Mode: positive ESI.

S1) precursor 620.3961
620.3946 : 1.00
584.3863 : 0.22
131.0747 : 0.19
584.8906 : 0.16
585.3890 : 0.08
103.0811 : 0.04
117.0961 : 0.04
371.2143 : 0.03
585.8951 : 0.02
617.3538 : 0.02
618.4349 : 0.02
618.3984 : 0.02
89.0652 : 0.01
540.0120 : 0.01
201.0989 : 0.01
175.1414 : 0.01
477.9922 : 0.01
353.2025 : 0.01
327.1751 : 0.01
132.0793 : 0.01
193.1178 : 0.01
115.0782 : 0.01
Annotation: Best ion formula, uncertain: C38H54NO6+. This spectrum alone may not be enough to confirm it. tR 7.5 min.

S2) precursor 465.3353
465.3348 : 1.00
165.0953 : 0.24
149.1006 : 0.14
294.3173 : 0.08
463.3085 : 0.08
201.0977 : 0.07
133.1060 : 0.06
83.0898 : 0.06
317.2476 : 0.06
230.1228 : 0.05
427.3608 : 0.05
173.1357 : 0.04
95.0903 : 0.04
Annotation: Composition C29H46NaO3+; not identified further. Another ion of the same compound would help confirm this. tR 7.4 min.

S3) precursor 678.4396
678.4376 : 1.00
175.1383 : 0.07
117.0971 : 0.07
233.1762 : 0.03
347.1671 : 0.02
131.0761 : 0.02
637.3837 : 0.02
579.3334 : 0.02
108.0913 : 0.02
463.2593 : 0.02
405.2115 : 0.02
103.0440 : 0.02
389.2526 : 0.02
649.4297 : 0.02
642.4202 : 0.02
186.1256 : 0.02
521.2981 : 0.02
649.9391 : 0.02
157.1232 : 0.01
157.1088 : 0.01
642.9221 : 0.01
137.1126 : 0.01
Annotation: Neutral losses: 2 H2O to 642.4202. tR 7.9 min.

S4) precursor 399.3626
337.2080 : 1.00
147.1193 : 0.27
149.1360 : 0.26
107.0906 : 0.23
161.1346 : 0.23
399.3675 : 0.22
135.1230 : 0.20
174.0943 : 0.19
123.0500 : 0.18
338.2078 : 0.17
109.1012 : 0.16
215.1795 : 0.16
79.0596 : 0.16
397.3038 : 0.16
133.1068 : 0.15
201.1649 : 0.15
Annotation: Best ion formula, uncertain: C28H47O+. tR 7.7 min.

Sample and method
Source: Mus musculus
Instrument: impact
Health: Chagas disease (infected)
Latitude and longitude as deposited: 32.84 N, 117.26 W
Treatment: Trypanosoma cruzi infection (CL+Luc)
Infection phase: post
Material: feces
Time: day 90 post-infection
Method: LC-MS C18 positive ESI, maXis Impact
Extract: 50% methanol
